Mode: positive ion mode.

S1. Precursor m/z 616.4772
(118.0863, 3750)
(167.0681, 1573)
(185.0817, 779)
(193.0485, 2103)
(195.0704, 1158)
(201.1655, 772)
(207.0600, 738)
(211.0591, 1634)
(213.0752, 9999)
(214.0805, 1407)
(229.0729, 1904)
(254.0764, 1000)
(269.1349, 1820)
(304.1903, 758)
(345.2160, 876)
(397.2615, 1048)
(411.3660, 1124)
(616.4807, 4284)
Reads as siloxane background ion. This scan alone may not settle the call. (p = 0.93). RT 8.7 min.

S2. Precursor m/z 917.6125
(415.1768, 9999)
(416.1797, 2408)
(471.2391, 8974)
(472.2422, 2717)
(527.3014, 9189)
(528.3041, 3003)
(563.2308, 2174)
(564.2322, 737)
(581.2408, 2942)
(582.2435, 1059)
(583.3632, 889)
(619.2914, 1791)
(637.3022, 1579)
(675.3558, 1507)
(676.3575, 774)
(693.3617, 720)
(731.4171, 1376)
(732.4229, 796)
Likely CC(C)(C)c1cc(CCC(=O)OCC(CO)(COC(=O)CCc2cc(C(C)(C)C)c(O)c(C(C)(C)C)c2)COC(=O)CCc2cc(C(C)(C)C)c(O)c(C(C)(C)C)c2)cc(C(C)(C)C)c1O (C56H84O10, [M+H]+). (p = 0.71). RT 8.7 min.
Peaks:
- m/z 415.1768 C23H27O7+
- m/z 471.2391 C27H35O7+
- m/z 527.3014 C31H43O7+
- m/z 583.3632 C35H51O7+
- m/z 619.2914 C36H43O9+
- m/z 637.3022 C36H45O10+
- m/z 693.3617 C40H53O10+
- m/z 731.4171 C44H59O9+ (C12H26O lost)
Possible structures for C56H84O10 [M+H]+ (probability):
- CC(C)(C)c1cc(CCC(=O)OCC(CO)(COC(=O)CCc2cc(C(C)(C)C)c(O)c(C(C)(C)C)c2)COC(=O)CCc2cc(C(C)(C)C)c(O)c(C(C)(C)C)c2)cc(C(C)(C)C)c1O 71%
- not listed 29%

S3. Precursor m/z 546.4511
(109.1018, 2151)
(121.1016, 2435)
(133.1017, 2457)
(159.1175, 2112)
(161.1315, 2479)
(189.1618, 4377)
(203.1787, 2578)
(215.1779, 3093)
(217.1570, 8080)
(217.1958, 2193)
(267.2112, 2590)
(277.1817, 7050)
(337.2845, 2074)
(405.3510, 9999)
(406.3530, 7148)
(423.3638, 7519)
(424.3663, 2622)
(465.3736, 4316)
Ion formula C34H60NO4+; adduct and structure open. RT 8.7 min.

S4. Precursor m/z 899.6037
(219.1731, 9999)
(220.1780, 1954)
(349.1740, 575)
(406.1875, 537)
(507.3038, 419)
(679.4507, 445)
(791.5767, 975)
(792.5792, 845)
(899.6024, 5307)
Tentative composition C56H83O9+. Another ion of the same compound would help confirm this. (p = 0.75). RT 8.7 min.
Peaks:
- m/z 219.1731 C15H23O+
- m/z 899.6024 C56H83O9+ (precursor)

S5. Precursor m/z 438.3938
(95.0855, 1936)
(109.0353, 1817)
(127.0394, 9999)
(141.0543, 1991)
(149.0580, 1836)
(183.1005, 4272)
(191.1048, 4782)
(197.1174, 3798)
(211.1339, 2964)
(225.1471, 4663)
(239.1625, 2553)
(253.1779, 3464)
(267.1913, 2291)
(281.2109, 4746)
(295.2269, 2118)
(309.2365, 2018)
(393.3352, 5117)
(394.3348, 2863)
Tentative composition C27H52NO3+. This scan alone may not settle the call. (p = 0.81). RT 8.8 min.
Peaks:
- m/z 95.0855 C7H11+
- m/z 127.0394 C6H7O3+
- m/z 141.0543 C7H9O3+
- m/z 183.1005 C10H15O3+
- m/z 197.1174 C11H17O3+
- m/z 281.2109 C17H29O3+ (C10H23N lost)
- m/z 295.2269 C18H31O3+ (C9H21N lost)
- m/z 393.3352 C25H45O3+ (C2H7N lost)

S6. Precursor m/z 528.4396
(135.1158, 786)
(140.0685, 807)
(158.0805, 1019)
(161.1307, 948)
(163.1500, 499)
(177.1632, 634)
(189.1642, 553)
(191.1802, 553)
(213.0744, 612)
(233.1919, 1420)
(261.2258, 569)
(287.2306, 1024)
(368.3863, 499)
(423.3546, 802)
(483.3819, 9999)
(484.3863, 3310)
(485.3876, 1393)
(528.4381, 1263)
Tentative composition C34H58NO3+. (p = 0.59). RT 8.8 min.
Peaks:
- m/z 135.1158 C10H15+
- m/z 158.0805 C7H12NO3+
- m/z 177.1632 C13H21+
- m/z 189.1642 C14H21+
- m/z 191.1802 C14H23+
- m/z 483.3819 C32H51O3+ (C2H7N lost)
- m/z 528.4381 C34H58NO3+ (precursor)
Possible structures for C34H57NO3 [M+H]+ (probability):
- C=C(C)C1CCC2(CNCCO)CCC3(C)C(CCC4C5(C)CCC(OC(C)=O)C(C)(C)C5CCC43C)C12 7%
- C=C(C)C1CCC2(C(=C)NCCCO)CCC3(C)C(CCC4C5(C)CCC(O)C(C)(CO)C5CCC43C)C12 4%
- C=C(C)C1CCC2(COC(=O)NCCC)CCC3(C)C(CCC4C5(C)CCC(O)C(C)(C)C5CCC43C)C12 4%
- C=C(C)C1CCC2(NC(=O)OC(C)(C)C)CCC3(C)C(CCC4C5(C)CCC(O)C(C)(C)C5CCC43C)C12 4%
- not listed 81%

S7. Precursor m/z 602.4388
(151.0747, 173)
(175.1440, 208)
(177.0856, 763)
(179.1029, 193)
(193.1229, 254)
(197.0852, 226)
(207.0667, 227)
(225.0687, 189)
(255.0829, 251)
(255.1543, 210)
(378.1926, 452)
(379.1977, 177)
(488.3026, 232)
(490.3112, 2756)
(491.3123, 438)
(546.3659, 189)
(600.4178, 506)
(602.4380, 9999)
Tentative composition C34H61NNaO6+. (p = 0.81). RT 8.8 min.
Peaks:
- m/z 151.0747 C9H11O2+
- m/z 193.1229 C12H17O2+
- m/z 255.0829 C10H16NaO6+
- m/z 490.3112 C26H45NNaO6+ (C8H16 lost)
- m/z 602.4380 C34H61NNaO6+ (precursor)

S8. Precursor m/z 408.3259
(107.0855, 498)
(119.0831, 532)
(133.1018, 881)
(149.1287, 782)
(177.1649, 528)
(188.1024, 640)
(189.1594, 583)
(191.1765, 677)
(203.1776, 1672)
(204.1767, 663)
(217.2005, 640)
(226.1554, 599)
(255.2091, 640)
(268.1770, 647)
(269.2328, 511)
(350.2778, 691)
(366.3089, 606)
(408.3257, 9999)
Tentative composition C28H42NO+. This scan alone may not settle the call. RT 8.9 min.

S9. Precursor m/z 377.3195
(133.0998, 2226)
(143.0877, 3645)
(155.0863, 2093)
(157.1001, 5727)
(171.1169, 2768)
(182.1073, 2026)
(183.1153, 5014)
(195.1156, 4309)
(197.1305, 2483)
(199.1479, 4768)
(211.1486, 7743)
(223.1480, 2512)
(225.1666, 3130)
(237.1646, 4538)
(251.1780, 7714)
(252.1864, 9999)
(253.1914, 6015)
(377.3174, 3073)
Tentative composition C28H41+. This scan alone may not settle the call. (p = 0.84). RT 8.9 min.
Peaks:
- m/z 155.0863 C12H11+
- m/z 157.1001 C12H13+
- m/z 171.1169 C13H15+
- m/z 199.1479 C15H19+ (C13H22 lost)
- m/z 211.1486 C16H19+ (C12H22 lost)
- m/z 223.1480 C17H19+ (C11H22 lost)
- m/z 237.1646 C18H21+ (C10H20 lost)
- m/z 251.1780 C19H23+ (C9H18 lost)
- m/z 252.1864 C19H24+•
- m/z 377.3174 C28H41+ (precursor)
Possible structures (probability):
- 1alpha-hydroxyvitamin D2, C=C1C(=CC=C2CCCC3(C)C2CCC3C(C)C=CC(C)C(C)C)CC(O)CC1O as [M+H-2H2O]+ 25%
- Cc1c2c(cc3c1CCC1(C)C3CCC1C(C)C=CC(C)C(C)C)CCC=C2 as [M+H]+ 14%
- Cc1c2c(cc3c1CCC1(C)C3=CCC1C(C)C=CC(C)C(C)C)CCCC2 as [M+H]+ 5%
- not listed 56%

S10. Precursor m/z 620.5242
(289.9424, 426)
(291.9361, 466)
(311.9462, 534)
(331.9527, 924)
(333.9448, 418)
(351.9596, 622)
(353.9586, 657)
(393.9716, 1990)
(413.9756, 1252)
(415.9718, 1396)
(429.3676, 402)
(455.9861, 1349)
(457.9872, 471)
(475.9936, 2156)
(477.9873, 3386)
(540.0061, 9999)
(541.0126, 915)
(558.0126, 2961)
Tentative composition C38H70NO5+. Some main peaks are unassigned, so the spectrum may be mixed. RT 9.0 min.

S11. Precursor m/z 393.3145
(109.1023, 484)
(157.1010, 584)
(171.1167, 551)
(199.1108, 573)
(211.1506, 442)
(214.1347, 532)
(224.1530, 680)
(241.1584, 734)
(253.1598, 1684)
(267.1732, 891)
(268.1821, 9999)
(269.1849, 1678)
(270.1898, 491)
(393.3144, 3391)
Tentative composition C28H41O+. This scan alone may not settle the call. (p = 0.84). RT 9.0 min.
Peaks:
- m/z 157.1010 C12H13+
- m/z 171.1167 C13H15+
- m/z 199.1108 C14H15O+ (C14H26 lost)
- m/z 241.1584 C17H21O+ (C11H20 lost)
- m/z 267.1732 C19H23O+ (C9H18 lost)
- m/z 268.1821 C19H24O+•
- m/z 393.3144 C28H41O+ (precursor)
Possible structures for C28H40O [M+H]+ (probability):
- Ergosta-4,6,8(14),22-tetraen-3-one, CC(C)C(C)C=CC(C)C1CCC2=C3C=CC4=CC(=O)CCC4(C)C3CCC21C 34%
- C=C1C(=CC=C2CCCC3(C)C2CCC3C(C)C=CC=CC=O)CC(C)CC1C 5%
- not listed 61%

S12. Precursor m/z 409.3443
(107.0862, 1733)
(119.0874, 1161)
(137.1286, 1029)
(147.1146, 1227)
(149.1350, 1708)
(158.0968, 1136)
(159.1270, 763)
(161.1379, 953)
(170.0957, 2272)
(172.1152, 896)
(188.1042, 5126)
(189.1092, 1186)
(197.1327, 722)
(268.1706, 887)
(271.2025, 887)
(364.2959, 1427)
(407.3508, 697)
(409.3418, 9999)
Low-mass fragments fit 170.0957 C12H12N+, 158.0968 C11H12N+, 107.0862 C8H11+. Formula: undetermined. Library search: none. RT 9.1 min.

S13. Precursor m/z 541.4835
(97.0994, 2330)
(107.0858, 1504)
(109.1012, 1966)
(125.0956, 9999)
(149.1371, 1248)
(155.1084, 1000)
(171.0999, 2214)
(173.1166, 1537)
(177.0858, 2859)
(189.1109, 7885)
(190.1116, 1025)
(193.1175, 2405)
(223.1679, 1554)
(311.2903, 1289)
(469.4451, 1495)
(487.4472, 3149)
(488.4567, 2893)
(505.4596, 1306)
Tentative composition C33H65O5+. This scan alone may not settle the call. RT 9.1 min.

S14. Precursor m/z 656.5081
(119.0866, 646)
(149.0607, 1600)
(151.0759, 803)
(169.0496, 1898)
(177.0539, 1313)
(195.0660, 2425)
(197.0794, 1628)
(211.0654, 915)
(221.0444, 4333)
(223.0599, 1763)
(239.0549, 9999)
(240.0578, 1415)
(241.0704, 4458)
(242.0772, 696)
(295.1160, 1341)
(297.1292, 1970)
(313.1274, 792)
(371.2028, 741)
Tentative composition C37H70NO8+. (p = 0.51). RT 9.1 min.
Peaks:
- m/z 151.0759 C9H11O2+
- m/z 169.0496 C8H9O4+
- m/z 177.0539 C10H9O3+
- m/z 195.0660 C10H11O4+
- m/z 221.0444 C11H9O5+
- m/z 223.0599 C11H11O5+
- m/z 239.0549 C11H11O6+
- m/z 241.0704 C11H13O6+
- m/z 295.1160 C15H19O6+
- m/z 313.1274 C15H21O7+

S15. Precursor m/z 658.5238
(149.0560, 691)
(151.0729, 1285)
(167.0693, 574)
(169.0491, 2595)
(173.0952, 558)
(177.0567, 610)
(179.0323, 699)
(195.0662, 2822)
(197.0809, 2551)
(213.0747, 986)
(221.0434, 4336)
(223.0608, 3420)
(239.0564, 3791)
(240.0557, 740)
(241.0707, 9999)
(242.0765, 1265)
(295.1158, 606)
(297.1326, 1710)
Tentative composition C37H72NO8+. (p = 0.55). RT 9.2 min.
Peaks:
- m/z 167.0693 C9H11O3+
- m/z 169.0491 C8H9O4+
- m/z 173.0952 C12H13O+
- m/z 197.0809 C10H13O4+
- m/z 213.0747 C10H13O5+
- m/z 221.0434 C11H9O5+
- m/z 223.0608 C11H11O5+
- m/z 241.0707 C11H13O6+
- m/z 295.1158 C15H19O6+
- m/z 297.1326 C15H21O6+

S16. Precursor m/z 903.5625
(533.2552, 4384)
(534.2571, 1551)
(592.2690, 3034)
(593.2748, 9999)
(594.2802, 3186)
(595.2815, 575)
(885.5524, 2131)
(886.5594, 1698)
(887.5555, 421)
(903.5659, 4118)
Tentative composition C55H75N4O7+. (p = 0.63). RT 9.2 min.
Peaks:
- m/z 592.2690 C37H38NO6+
- m/z 593.2748 C35H37N4O5+
- m/z 885.5524 C55H73N4O6+ (H2O lost)
- m/z 886.5594 C55H74N4O6+•
- m/z 903.5659 C55H75N4O7+ (precursor)

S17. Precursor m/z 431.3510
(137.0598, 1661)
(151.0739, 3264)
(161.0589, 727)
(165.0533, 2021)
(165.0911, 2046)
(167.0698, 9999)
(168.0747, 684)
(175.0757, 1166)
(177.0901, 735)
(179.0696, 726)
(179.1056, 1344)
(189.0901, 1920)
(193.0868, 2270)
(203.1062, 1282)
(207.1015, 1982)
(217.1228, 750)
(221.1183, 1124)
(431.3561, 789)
Likely formula C28H46O3 ([M+H]+, ion C28H47O3+). (p = 0.72). RT 9.2 min.
Peaks:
- m/z 137.0598 C8H9O2+
- m/z 161.0589 C10H9O2+
- m/z 165.0911 C10H13O2+
- m/z 167.0698 C9H11O3+
- m/z 175.0757 C11H11O2+
- m/z 177.0901 C11H13O2+
- m/z 179.0696 C10H11O3+
- m/z 179.1056 C11H15O2+
- m/z 189.0901 C12H13O2+
- m/z 193.0868 C11H13O3+
- m/z 203.1062 C13H15O2+
- m/z 207.1015 C12H15O3+
- m/z 217.1228 C14H17O2+
- m/z 431.3561 C28H47O3+ (precursor)
Possible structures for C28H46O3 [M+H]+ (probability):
- CC1=C(C)C2=C(CCC(C)(CCCC(C)CCCC(C)CCCC(C)C)O2)C(=O)C1=O 11%
- CC(=CCC1=C(O)C(C)=C(C)C(=O)C1=O)CCCC(C)CCCC(C)CCCC(C)C 6%
- Cc1c(O)cc2c(c1C)OC(C)(CCCC(C)CCCC(C)CCCC(C)C)CC2=O 5%
- Cc1c(O)cc2c(c1C=O)OC(C)(CCCC(C)CCCC(C)CCCC(C)C)CC2 3%
- not listed 75%

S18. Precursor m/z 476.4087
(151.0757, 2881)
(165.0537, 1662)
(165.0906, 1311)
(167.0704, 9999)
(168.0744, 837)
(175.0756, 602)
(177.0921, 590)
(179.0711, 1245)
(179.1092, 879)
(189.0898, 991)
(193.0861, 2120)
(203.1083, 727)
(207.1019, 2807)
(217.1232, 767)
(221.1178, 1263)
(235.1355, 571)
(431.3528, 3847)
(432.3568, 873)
Tentative composition C30H54NO3+. This scan alone may not settle the call. (p = 0.81). RT 9.2 min.
Peaks:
- m/z 151.0757 C9H11O2+
- m/z 165.0537 C9H9O3+
- m/z 165.0906 C10H13O2+
- m/z 167.0704 C9H11O3+
- m/z 175.0756 C11H11O2+
- m/z 179.0711 C10H11O3+
- m/z 193.0861 C11H13O3+
- m/z 207.1019 C12H15O3+
- m/z 217.1232 C14H17O2+
- m/z 221.1178 C13H17O3+
- m/z 431.3528 C28H47O3+ (C2H7N lost)

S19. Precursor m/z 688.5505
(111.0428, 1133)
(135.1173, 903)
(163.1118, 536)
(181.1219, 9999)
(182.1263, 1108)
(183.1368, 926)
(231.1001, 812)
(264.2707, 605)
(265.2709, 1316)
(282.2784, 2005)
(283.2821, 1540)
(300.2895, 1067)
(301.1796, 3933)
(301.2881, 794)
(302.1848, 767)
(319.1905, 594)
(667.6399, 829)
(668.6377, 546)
Low-mass fragments fit 163.1118 C11H15O+, 135.1173 C10H15+. Formula: undetermined. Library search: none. RT 9.2 min.

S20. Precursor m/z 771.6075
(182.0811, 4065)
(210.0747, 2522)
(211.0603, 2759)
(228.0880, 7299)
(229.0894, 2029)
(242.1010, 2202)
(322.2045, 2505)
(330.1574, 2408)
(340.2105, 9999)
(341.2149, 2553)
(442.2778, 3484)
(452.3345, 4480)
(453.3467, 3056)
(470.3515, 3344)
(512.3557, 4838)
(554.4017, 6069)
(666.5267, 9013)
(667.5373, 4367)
Likely formula C43H79NO9 ([M+NH4]+, ion C43H83N2O9+). (p = 0.77). RT 9.2 min.
Peaks:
- m/z 182.0811 C9H12NO3+
- m/z 211.0603 C10H11O5+
- m/z 228.0880 C13H12N2O2+•
- m/z 242.1010 C11H16NO5+
- m/z 322.2045 C21H26N2O+•
- m/z 330.1574 C18H22N2O4+•
- m/z 340.2105 C18H30NO5+
- m/z 442.2778 C23H40NO7+
- m/z 453.3467 C26H47NO5+•
- m/z 512.3557 C28H50NO7+
- m/z 666.5267 C39H72NO7+ (C4H11NO2 lost)

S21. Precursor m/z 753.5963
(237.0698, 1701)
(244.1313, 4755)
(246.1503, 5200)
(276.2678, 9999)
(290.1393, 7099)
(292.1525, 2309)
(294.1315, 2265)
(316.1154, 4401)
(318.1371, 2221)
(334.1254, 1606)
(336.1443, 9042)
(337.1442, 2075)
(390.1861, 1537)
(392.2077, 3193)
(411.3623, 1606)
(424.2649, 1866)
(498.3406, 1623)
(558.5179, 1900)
Likely the lipid HexCer 37:4;O2 (C43H77NO8, [M+NH4]+). This scan alone may not settle the call. (p = 0.73). RT 9.2 min.
Peaks:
- m/z 276.2678 C19H34N+
- m/z 290.1393 C16H20NO4+
- m/z 316.1154 C14H20O8+•
- m/z 336.1443 C17H22NO6+
- m/z 337.1442 C21H21O4+
- m/z 392.2077 C21H30NO6+
- m/z 411.3623 C29H47O+
- m/z 498.3406 C27H48NO7+
- m/z 558.5179 C41H66+•

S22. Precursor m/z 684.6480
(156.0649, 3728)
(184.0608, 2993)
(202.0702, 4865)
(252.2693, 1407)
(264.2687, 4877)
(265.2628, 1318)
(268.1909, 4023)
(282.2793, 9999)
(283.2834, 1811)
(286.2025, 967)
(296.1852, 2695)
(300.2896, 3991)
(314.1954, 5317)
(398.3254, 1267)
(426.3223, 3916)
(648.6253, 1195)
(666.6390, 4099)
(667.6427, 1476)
Likely formula C42H85NO5 ([M+H]+, ion C42H86NO5+). (p = 0.98). RT 9.3 min.
Peaks:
- m/z 156.0649 C7H10NO3+
- m/z 252.2693 C17H34N+
- m/z 264.2687 C18H34N+
- m/z 268.1909 C15H26NO3+
- m/z 282.2793 C18H36NO+
- m/z 286.2025 C15H28NO4+
- m/z 300.2896 C18H38NO2+
- m/z 648.6253 C42H82NO3+ (2 H2O lost)
- m/z 666.6390 C42H84NO4+ (H2O lost)

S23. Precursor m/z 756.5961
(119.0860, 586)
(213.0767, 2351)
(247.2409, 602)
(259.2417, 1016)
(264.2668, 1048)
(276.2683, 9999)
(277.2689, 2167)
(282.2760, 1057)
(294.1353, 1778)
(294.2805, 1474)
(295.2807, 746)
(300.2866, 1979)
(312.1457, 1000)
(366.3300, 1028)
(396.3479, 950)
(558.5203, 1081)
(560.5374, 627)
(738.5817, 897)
Likely formula C43H81NO9 ([M+H]+, ion C43H82NO9+). This scan alone may not settle the call. (p = 0.73). RT 9.3 min.
Peaks:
- m/z 119.0860 C9H11+
- m/z 213.0767 C10H13O5+
- m/z 247.2409 C18H31+
- m/z 259.2417 C19H31+
- m/z 276.2683 C19H34N+
- m/z 396.3479 C24H46NO3+
- m/z 560.5374 C37H70NO2+ (C6H12O7 lost)

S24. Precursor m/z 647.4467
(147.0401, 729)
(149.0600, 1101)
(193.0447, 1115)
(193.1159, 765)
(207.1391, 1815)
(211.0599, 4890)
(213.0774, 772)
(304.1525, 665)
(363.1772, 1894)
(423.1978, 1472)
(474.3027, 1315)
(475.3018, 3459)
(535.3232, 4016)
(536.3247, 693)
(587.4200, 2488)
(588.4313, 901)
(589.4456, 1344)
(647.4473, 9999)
Likely formula C36H64O8 ([M+Na]+, ion C36H64NaO8+). This scan alone may not settle the call. (p = 0.80). RT 9.4 min.
Peaks:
- m/z 149.0600 C9H9O2+
- m/z 211.0599 C10H11O5+
- m/z 363.1772 C18H28NaO6+
- m/z 423.1978 C20H32NaO8+
- m/z 475.3018 C26H44NaO6+ (C10H20O2 lost)
- m/z 535.3232 C28H48NaO8+ (C8H16 lost)
- m/z 647.4473 C36H64NaO8+ (precursor)

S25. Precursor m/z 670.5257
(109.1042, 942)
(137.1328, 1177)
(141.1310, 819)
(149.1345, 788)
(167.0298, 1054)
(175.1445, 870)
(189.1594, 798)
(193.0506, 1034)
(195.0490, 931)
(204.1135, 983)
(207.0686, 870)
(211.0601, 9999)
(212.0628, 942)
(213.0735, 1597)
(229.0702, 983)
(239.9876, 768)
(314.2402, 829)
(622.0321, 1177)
Tentative composition C38H72NO8+. (p = 0.58). RT 9.4 min.
Peaks:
- m/z 137.1328 C10H17+
- m/z 195.0490 C6H11O7+
- m/z 211.0601 C10H11O5+
- m/z 229.0702 C10H13O6+

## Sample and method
Sample origin: Atta texana
Mass spectrometer: maXis
Run details: setting: fungus garden layer B; material: fungus garden; extract: dichloromethane-methanol (2:1); method: C18 reversed phase LC, maXis Q-TOF, ESI positive
Title: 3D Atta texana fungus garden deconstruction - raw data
Keywords: Atta texana, Fungus-growing Atta texana
